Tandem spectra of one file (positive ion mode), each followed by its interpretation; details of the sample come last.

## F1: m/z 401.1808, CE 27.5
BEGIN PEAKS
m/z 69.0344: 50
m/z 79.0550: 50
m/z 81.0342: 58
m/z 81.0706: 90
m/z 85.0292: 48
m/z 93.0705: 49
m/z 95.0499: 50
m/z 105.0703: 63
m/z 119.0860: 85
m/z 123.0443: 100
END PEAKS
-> Ion C19H29O9+, likely [M+H]+ of C19H28O9; structure open. Confidence 0.86.
Peaks:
- 123.0443: C7H7O2+
- 119.0860: C9H11+
- 105.0703: C8H9+
- 95.0499: C6H7O+
- 93.0705: C7H9+
- 85.0292: C4H5O2+
- 81.0706: C6H9+
- 81.0342: C5H5O+
- 79.0550: C6H7+
- 69.0344: C4H5O+

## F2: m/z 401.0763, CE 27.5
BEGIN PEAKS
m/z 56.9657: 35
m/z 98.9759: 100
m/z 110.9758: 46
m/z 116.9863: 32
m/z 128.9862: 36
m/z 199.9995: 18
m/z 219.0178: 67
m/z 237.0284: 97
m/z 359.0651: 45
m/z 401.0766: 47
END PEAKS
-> Reads as calcium adduct ion (CaC15H21O10+). Confidence 0.75.

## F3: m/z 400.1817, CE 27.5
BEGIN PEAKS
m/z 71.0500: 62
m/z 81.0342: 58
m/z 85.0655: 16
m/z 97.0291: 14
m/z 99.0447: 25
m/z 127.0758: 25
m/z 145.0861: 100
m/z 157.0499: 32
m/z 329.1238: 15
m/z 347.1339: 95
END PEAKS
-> Tentative composition C15H30NO11+. Confidence 0.61.
Peaks:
- 347.1339: C15H23O9+ loss of 2 H2O + NH3
- 329.1238: C15H21O8+ loss of H9NO3
- 157.0499: C7H9O4+
- 145.0861: C7H13O3+
- 127.0758: C7H11O2+
- 99.0447: C5H7O2+
- 97.0291: C5H5O2+
- 85.0655: C5H9O+
- 81.0342: C5H5O+
- 71.0500: C4H7O+

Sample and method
Organism listed for the study: Rosa multiflora
MS platform: Q Exactive
Study: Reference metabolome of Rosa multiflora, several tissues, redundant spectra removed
